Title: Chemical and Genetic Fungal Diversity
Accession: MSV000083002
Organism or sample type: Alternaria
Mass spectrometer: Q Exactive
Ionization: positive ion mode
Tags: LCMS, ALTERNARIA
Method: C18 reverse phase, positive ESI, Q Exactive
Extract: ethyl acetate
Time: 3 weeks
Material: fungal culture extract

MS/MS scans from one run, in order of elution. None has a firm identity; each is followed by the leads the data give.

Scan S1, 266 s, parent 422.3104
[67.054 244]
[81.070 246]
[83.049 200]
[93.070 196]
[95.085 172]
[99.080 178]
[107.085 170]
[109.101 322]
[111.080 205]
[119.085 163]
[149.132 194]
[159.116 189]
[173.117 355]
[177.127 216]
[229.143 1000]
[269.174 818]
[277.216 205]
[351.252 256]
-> Likely the lipid MG 18:1;O3 (C21H40O7, [M+NH4]+).
Peaks: 67.054 C5H7+; 81.070 C6H9+; 83.049 C5H7O+; 93.070 C7H9+; 95.085 C7H11+; 99.080 C6H11O+; 107.085 C8H11+; 109.101 C8H13+; 111.080 C7H11O+; 119.085 C9H11+; 149.132 C11H17+; 159.116 C12H15+; 173.117 C9H17O3+; 177.127 C12H17O+; 229.143 C12H21O4+ (C9H23NO3 lost); 277.216 C18H29O2+ (C3H15NO5 lost); 351.252 C21H35O4+ (H9NO3 lost)

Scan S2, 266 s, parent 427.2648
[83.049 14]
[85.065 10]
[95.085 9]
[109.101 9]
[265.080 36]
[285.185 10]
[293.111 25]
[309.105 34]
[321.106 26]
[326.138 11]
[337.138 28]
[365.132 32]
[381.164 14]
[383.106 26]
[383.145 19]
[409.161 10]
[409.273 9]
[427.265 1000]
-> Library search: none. No confident formula. Low-mass fragments fit 109.101 C8H13+, 95.085 C7H11+, 85.065 C5H9O+, 83.049 C5H7O+.

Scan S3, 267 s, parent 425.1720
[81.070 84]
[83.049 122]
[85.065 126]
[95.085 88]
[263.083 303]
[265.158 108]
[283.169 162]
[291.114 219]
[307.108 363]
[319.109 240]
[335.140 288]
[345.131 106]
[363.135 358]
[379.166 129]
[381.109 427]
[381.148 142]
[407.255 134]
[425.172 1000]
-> Ion C22H30ClO6+, likely [M+H]+ of C22H29ClO6; structure open.
Peaks: 81.070 C6H9+; 83.049 C5H7O+; 85.065 C5H9O+; 95.085 C7H11+; 263.083 C15H16ClO2+ (C7H14O4 lost); 265.158 C19H21O+ (C3H9ClO5 lost); 283.169 C19H23O2+ (C3H7ClO4 lost); 291.114 C17H20ClO2+ (C5H10O4 lost); 307.108 C17H20ClO3+ (C5H10O3 lost); 319.109 C18H20ClO3+ (C4H10O3 lost); 335.140 C19H24ClO3+ (C3H6O3 lost); 363.135 C20H24ClO4+ (C2H6O2 lost); 379.166 C21H28ClO4+ (CH2O2 lost); 381.109 C19H22ClO6+ (C3H8 lost); 425.172 C22H30ClO6+ (precursor)

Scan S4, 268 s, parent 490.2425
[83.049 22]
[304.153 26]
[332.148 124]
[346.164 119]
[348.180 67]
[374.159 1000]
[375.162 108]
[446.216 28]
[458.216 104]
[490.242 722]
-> Ion formula probably C26H36NO8+. This scan alone may not settle the call.
Peaks: 332.148 C18H22NO5+ (C8H14O3 lost); 346.164 C19H24NO5+ (C7H12O3 lost); 348.180 C19H26NO5+ (C7H10O3 lost); 374.159 C20H24NO6+ (C6H12O2 lost); 458.216 C25H32NO7+ (CH4O lost); 490.242 C26H36NO8+ (precursor)

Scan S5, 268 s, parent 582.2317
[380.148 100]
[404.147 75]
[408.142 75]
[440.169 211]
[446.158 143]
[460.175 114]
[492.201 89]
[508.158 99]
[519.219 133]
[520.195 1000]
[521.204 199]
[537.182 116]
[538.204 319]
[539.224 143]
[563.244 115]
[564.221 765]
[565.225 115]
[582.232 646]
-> Ion formula probably C31H36NO10+.
Peaks: 380.148 C22H22NO5+; 404.147 C24H22NO5+ (C7H14O5 lost); 408.142 C23H22NO6+ (C8H14O4 lost); 440.169 C24H26NO7+ (C7H10O3 lost); 446.158 C26H24NO6+ (C5H12O4 lost); 460.175 C27H26NO6+ (C4H10O4 lost); 492.201 C28H30NO7+ (C3H6O3 lost); 508.158 C27H26NO9+ (C4H10O lost); 520.195 C29H30NO8+ (C2H6O2 lost); 521.204 C29H31NO8+•; 564.221 C31H34NO9+ (H2O lost); 582.232 C31H36NO10+ (precursor)

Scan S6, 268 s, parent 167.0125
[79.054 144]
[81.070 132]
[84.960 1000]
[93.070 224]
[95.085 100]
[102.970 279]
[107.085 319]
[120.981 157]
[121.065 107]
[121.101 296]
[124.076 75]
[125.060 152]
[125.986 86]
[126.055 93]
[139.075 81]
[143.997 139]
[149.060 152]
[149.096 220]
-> Reads as inorganic or metal-containing ion. This scan alone may not settle the call.

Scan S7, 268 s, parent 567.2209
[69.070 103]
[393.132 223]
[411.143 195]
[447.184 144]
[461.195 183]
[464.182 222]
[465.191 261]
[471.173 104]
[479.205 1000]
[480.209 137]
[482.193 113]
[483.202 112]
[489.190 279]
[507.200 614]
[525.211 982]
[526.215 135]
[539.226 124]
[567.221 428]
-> Ion C31H35O10+, likely [M+H]+ of C31H34O10; structure open.
Peaks: 69.070 C5H9+; 393.132 C23H21O6+ (C8H14O4 lost); 411.143 C23H23O7+ (C8H12O3 lost); 461.195 C28H29O6+ (C3H6O4 lost); 464.182 C27H28O7+•; 465.191 C27H29O7+ (C4H6O3 lost); 479.205 C28H31O7+ (C3H4O3 lost); 482.193 C27H30O8+•; 483.202 C27H31O8+ (C4H4O2 lost); 489.190 C29H29O7+ (C2H6O3 lost); 507.200 C29H31O8+ (C2H4O2 lost); 525.211 C29H33O9+ (C2H2O lost); 539.226 C30H35O9+ (CO lost); 567.221 C31H35O10+ (precursor)

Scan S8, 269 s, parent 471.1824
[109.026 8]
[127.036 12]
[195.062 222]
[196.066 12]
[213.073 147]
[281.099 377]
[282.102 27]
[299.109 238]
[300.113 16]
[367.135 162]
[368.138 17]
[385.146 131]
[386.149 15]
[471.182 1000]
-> Likely CC(O)CC(=O)OC(C)CC(=O)OC(C)CC(=O)OC(C)CC(=O)OC(C)CC(=O)O (C20H32O11, [M+Na]+). Likely class: Carboxylic acids and derivatives.
Chance of each structure for C20H32O11 [M+Na]+: CC(O)CC(=O)OC(C)CC(=O)OC(C)CC(=O)OC(C)CC(=O)OC(C)CC(=O)O, p=0.78; none of these, p=0.22
Peaks: 195.062 C8H12NaO4+; 213.073 C8H14NaO5+; 281.099 C12H18NaO6+ (C8H14O5 lost); 299.109 C12H20NaO7+ (C8H12O4 lost); 367.135 C16H24NaO8+ (C4H8O3 lost); 385.146 C16H26NaO9+ (C4H6O2 lost); 471.182 C20H32NaO11+ (precursor)

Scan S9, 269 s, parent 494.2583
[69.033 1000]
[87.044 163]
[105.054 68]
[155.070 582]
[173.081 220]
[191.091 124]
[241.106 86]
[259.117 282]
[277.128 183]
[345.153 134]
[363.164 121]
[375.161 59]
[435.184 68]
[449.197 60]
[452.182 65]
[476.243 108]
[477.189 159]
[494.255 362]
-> Ion C22H40NO11+, likely [M+NH4]+ of C22H36O11; structure open.
Chance of each structure for C22H36O11 [M+NH4]+: CCOC(=O)CC(C)OC(=O)CC(C)OC(=O)CC(C)OC(=O)CC(C)OC(=O)CC(C)O (in silico), p=0.22; none of these, p=0.78
Peaks: 69.033 C4H5O+; 87.044 C4H7O2+; 105.054 C4H9O3+; 155.070 C8H11O3+; 173.081 C8H13O4+; 191.091 C8H15O5+; 241.106 C12H17O5+; 259.117 C12H19O6+; 277.128 C12H21O7+; 345.153 C16H25O8+ (C6H15NO3 lost); 363.164 C16H27O9+ (C6H13NO2 lost); 435.184 C19H31O11+ (C3H9N lost); 494.255 C22H40NO11+ (precursor)

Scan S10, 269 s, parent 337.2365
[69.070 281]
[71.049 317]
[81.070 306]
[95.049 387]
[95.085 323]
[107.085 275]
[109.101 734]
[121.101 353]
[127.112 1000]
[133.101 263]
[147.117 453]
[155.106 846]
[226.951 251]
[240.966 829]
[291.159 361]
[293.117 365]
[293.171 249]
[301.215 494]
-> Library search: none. No confident formula. Neutral losses: 2 H2O to 301.215. Low-mass fragments fit 155.106 C9H15O2+, 147.117 C11H15+, 133.101 C10H13+, 127.112 C8H15O+, 121.101 C9H13+, 109.101 C8H13+, 107.085 C8H11+, 95.085 C7H11+, 95.049 C6H7O+, 81.070 C6H9+, 71.049 C4H7O+, 69.070 C5H9+.

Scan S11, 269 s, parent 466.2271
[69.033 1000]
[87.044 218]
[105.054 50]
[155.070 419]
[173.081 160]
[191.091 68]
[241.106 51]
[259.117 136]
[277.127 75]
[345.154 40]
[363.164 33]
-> Tentatively CC(O)CC(=O)OC(C)CC(=O)OC(C)CC(=O)OC(C)CC(=O)OC(C)CC(=O)O (C20H32O11, [M+NH4]+).
Chance of each structure for C20H32O11 [M+NH4]+: CC(O)CC(=O)OC(C)CC(=O)OC(C)CC(=O)OC(C)CC(=O)OC(C)CC(=O)O, p=0.68; none of these, p=0.32
Peaks: 69.033 C4H5O+; 87.044 C4H7O2+; 105.054 C4H9O3+; 155.070 C8H11O3+; 173.081 C8H13O4+; 191.091 C8H15O5+; 241.106 C12H17O5+; 259.117 C12H19O6+; 277.127 C12H21O7+ (C8H15NO4 lost); 345.154 C16H25O8+ (C4H11NO3 lost)

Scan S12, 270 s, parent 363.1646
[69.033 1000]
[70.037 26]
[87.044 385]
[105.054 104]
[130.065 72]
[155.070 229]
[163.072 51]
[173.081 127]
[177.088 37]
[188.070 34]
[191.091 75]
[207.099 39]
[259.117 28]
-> [M+H]+ of C16H26O9; a weak lead is CC(O)CC(=O)OC(C)CC(=O)OC(C)CC(=O)OC(C)CC(=O)O or something close to it. Likely class: Carboxylic acids and derivatives.
Chance of each structure for C16H26O9 [M+H]+: CC(O)CC(=O)OC(C)CC(=O)OC(C)CC(=O)OC(C)CC(=O)O, p=0.41; none of these, p=0.59
Peaks: 69.033 C4H5O+; 87.044 C4H7O2+; 105.054 C4H9O3+; 155.070 C8H11O3+; 173.081 C8H13O4+ (C8H14O5 lost); 191.091 C8H15O5+ (C8H12O4 lost)

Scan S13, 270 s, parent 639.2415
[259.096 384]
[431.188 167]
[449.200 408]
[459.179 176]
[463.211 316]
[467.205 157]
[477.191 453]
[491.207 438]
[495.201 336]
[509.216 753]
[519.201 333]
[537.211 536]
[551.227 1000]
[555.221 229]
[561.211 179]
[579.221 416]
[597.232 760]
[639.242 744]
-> [M+H]+ of C34H38O12; a weak lead is CC(=O)OC1(C)C(=O)C2=COC3(C=C2C(=C2C(=O)C(C)(OC(C)=O)C(=O)C4=COC5(CCCC(C)O5)CC42)C1=O)CCCC(C)O3 or something close to it.
Chance of each structure for C34H38O12 [M+H]+: CC(=O)OC1(C)C(=O)C2=COC3(C=C2C(=C2C(=O)C(C)(OC(C)=O)C(=O)C4=COC5(CCCC(C)O5)CC42)C1=O)CCCC(C)O3, p=0.36; Cochliodone H, CC(=O)OC1(C)C(=O)C2=COC(CCCC(C)O)=CC2=C(C2=C3CC4(CCCC(C)O4)OC=C3C(=O)C(C)(OC(C)=O)C2=O)C1=O, p=0.05; Cochliodone E, CC(=O)OC1(C)C(=O)C2=COC(CCCC(C)O)=CC2=C(C2=C3C=C(CCCC(C)O)OC=C3C(=O)C(C)(OC(C)=O)C2=O)C1=O, p=0.03; none of these, p=0.56
Peaks: 259.096 C15H15O4+; 459.179 C28H27O6+ (C6H12O6 lost); 463.211 C28H31O6+ (C6H8O6 lost); 467.205 C27H31O7+ (C7H8O5 lost); 477.191 C28H29O7+ (C6H10O5 lost); 491.207 C29H31O7+ (C5H8O5 lost); 495.201 C28H31O8+ (C6H8O4 lost); 509.216 C29H33O8+ (C5H6O4 lost); 519.201 C30H31O8+ (C4H8O4 lost); 537.211 C30H33O9+ (C4H6O3 lost); 551.227 C31H35O9+ (C3H4O3 lost); 555.221 C30H35O10+ (C4H4O2 lost); 561.211 C32H33O9+ (C2H6O3 lost); 579.221 C32H35O10+ (C2H4O2 lost); 597.232 C32H37O11+ (C2H2O lost); 639.242 C34H39O12+ (precursor)

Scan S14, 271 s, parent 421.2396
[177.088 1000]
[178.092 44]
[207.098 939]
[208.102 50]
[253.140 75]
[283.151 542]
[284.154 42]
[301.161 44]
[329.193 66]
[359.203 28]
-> Likely COCOCN(COC)c1nc(N(COC)COC)nc(N(COC)COC)n1 (C16H32N6O7, [M+H]+).
Chance of each structure for C16H32N6O7 [M+H]+: COCOCN(COC)c1nc(N(COC)COC)nc(N(COC)COC)n1, p=0.76; none of these, p=0.24
Peaks: 177.088 C7H9N6+; 207.098 C8H11N6O+; 283.151 C10H23N2O7+ (C6H10N4 lost); 301.161 C11H21N6O4+ (C5H12O3 lost); 329.193 C13H25N6O4+ (C3H8O3 lost)

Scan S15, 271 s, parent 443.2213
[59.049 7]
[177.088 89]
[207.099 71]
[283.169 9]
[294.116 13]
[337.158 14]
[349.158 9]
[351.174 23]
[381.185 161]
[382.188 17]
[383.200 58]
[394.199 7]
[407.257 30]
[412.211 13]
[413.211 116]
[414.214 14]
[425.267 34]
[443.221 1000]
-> [M+Na]+ of C16H32N6O7; a weak lead is COCOCN(COC)c1nc(N(COC)COC)nc(N(COC)COC)n1 or something close to it.
Chance of each structure for C16H32N6O7 [M+Na]+: COCOCN(COC)c1nc(N(COC)COC)nc(N(COC)COC)n1, p=0.20; COCN(COC)c1nc(N(COC)COC)nc(N(COC)COCCO)n1 (in silico), p=0.04; none of these, p=0.76
Peaks: 59.049 C3H7O+; 294.116 C10H17N5NaO4+ (C6H15NO3 lost); 337.158 C12H22N6NaO4+ (C4H10O3 lost); 351.174 C13H24N6NaO4+ (C3H8O3 lost); 381.185 C14H26N6NaO5+ (C2H6O2 lost); 383.200 C14H28N6NaO5+ (C2H4O2 lost); 413.211 C15H30N6NaO6+ (CH2O lost); 443.221 C16H32N6NaO7+ (precursor)

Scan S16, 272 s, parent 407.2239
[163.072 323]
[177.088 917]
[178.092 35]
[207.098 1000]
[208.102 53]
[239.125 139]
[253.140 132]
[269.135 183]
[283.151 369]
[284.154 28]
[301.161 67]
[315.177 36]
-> Ion C15H31N6O7+, likely [M+H]+ of C15H30N6O7; structure open.
Chance of each structure for C15H30N6O7 [M+H]+: COCOCN(COC)c1nc(N(CO)COC)nc(N(COC)COC)n1, p=0.49; none of these, p=0.51
Peaks: 163.072 C6H7N6+; 177.088 C7H9N6+; 207.098 C8H11N6O+; 253.140 C9H21N2O6+ (C6H10N4O lost); 283.151 C10H23N2O7+ (C5H8N4 lost); 301.161 C11H21N6O4+ (C4H10O3 lost)

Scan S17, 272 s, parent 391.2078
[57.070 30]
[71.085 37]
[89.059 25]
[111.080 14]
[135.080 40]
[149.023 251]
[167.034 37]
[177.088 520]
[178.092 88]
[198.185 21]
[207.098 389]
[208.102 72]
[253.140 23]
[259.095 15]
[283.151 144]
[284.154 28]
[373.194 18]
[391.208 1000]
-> Ion formula probably C20H32NaO6+.
Peaks: 57.070 C4H9+; 71.085 C5H11+; 89.059 C4H9O2+; 135.080 C9H11O+; 149.023 C8H5O3+; 167.034 C8H7O4+; 177.088 C9H14NaO2+; 207.098 C10H16NaO3+ (C10H16O3 lost); 253.140 C12H22NaO4+ (C8H10O2 lost); 283.151 C13H24NaO5+ (C7H8O lost); 391.208 C20H32NaO6+ (precursor)

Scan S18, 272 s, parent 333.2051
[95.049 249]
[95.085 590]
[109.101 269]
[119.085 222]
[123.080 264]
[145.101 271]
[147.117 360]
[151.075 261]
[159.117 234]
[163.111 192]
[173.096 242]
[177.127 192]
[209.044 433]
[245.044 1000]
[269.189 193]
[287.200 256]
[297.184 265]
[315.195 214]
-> Ion C20H29O4+, likely [M+H]+ of C20H28O4; structure open.
Peaks: 95.049 C6H7O+; 95.085 C7H11+; 109.101 C8H13+; 119.085 C9H11+; 123.080 C8H11O+; 145.101 C11H13+ (C9H16O4 lost); 147.117 C11H15+ (C9H14O4 lost); 151.075 C9H11O2+ (C11H18O2 lost); 159.117 C12H15+ (C8H14O4 lost); 163.111 C11H15O+ (C9H14O3 lost); 173.096 C12H13O+ (C8H16O3 lost); 177.127 C12H17O+ (C8H12O3 lost); 269.189 C19H25O+ (CH2O2 + H2O lost); 287.200 C19H27O2+ (CH2O2 lost); 297.184 C20H25O2+ (2 H2O lost); 315.195 C20H27O3+ (H2O lost)

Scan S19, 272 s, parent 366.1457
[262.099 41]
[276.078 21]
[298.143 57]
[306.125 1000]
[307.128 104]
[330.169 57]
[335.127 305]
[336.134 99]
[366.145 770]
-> Ion C19H25ClNO4+, likely [M+H]+ of C19H24ClNO4; structure open.
Peaks: 262.099 C15H17ClNO+ (C4H8O3 lost); 298.143 C18H20NO3+ (CH5ClO lost); 306.125 C17H21ClNO2+ (C2H4O2 lost); 330.169 C19H24NO4+ (HCl lost); 335.127 C18H22ClNO3+•; 366.145 C19H25ClNO4+ (precursor)

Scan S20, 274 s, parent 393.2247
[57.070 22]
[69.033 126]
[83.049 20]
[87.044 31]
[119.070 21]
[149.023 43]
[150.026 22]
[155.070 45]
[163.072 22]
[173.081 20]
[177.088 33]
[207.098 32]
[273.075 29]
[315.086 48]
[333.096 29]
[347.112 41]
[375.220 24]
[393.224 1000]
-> Ion formula probably C20H34NaO6+. This scan alone may not settle the call.
Peaks: 57.070 C4H9+; 69.033 C4H5O+; 83.049 C5H7O+; 87.044 C4H7O2+; 119.070 C5H11O3+; 149.023 C8H5O3+; 155.070 C8H11O3+; 163.072 C8H12NaO2+; 173.081 C8H13O4+; 177.088 C9H14NaO2+; 207.098 C10H16NaO3+ (C10H18O3 lost); 393.224 C20H34NaO6+ (precursor)

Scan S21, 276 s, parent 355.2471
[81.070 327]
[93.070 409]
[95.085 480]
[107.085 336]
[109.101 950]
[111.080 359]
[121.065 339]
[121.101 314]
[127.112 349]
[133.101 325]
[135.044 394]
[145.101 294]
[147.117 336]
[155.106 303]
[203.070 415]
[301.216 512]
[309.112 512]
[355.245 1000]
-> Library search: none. No confident formula. Neutral losses: 3 H2O to 301.216. Low-mass fragments fit 155.106 C9H15O2+, 147.117 C11H15+, 145.101 C11H13+, 133.101 C10H13+, 127.112 C8H15O+, 121.101 C9H13+, 121.065 C8H9O+, 111.080 C7H11O+, 109.101 C8H13+, 107.085 C8H11+, 95.085 C7H11+, 93.070 C7H9+, 81.070 C6H9+.

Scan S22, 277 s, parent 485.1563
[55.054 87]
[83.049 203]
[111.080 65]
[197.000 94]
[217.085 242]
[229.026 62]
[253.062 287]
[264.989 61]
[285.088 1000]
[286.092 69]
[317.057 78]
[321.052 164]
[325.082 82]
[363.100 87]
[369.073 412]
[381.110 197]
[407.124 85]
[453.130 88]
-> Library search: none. Ranked ion formulas (unconfirmed): C22H30O10P+ (93% of fragment height). The first would be C22H29O10P as [M+H]+. Under C22H30O10P+: fragment formulas: 453.130 C21H26O9P+, 407.124 C20H24O7P+, 381.110 C18H22O7P+, 369.073 C16H18O8P+, 363.100 C18H20O6P+, 325.082 C15H18O6P+, 321.052 C15H14O6P+, 285.088 C13H18O5P+, 264.989 C11H6O6P+, 253.062 C12H14O4P+, 229.026 C9H10O5P+, 217.085 C13H13O3+, 197.000 C8H6O4P+, 111.080 C7H11O+, 83.049 C5H7O+, 55.054 C4H7+.

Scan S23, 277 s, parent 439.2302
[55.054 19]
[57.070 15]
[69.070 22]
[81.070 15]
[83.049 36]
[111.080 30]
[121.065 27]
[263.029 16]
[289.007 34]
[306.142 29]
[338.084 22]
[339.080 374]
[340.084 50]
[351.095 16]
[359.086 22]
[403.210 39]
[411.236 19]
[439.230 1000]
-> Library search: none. No confident formula. Neutral losses: 2 H2O to 403.210. Low-mass fragments fit 121.065 C8H9O+, 111.080 C7H11O+, 83.049 C5H7O+, 69.070 C5H9+, 55.054 C4H7+.

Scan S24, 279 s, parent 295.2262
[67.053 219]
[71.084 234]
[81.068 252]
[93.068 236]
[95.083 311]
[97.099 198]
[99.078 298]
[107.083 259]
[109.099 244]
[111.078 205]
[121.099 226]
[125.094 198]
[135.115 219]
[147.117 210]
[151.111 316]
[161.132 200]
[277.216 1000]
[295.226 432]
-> Composition C18H31O3+; not identified further. Some main peaks are unassigned, so the spectrum may be mixed.

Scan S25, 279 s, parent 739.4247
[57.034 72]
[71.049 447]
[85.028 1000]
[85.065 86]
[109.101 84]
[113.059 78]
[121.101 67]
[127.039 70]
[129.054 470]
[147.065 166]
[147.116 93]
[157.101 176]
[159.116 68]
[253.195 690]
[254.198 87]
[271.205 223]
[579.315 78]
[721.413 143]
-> [M+H]+ of C39H62O13; a weak lead is CC1OC(OC2C(OC3CCC4(C)C(=CCC5C4CCC4(C)C5CC5OC6(CCC(CO)CO6)C(C)C54)C3)OC(CO)C(O)C2O)C(O)C(O)C1O or something close to it. Likely class: Steroids and steroid derivatives.
Peaks: 57.034 C3H5O+; 71.049 C4H7O+; 85.028 C4H5O2+; 85.065 C5H9O+; 109.101 C8H13+; 113.059 C6H9O2+; 121.101 C9H13+; 127.039 C6H7O3+; 129.054 C6H9O3+; 147.065 C6H11O4+; 147.116 C11H15+; 157.101 C12H13+; 159.116 C12H15+; 253.195 C19H25+; 271.205 C19H27O+; 579.315 C31H47O10+ (C8H16O3 lost); 721.413 C39H61O12+ (H2O lost)
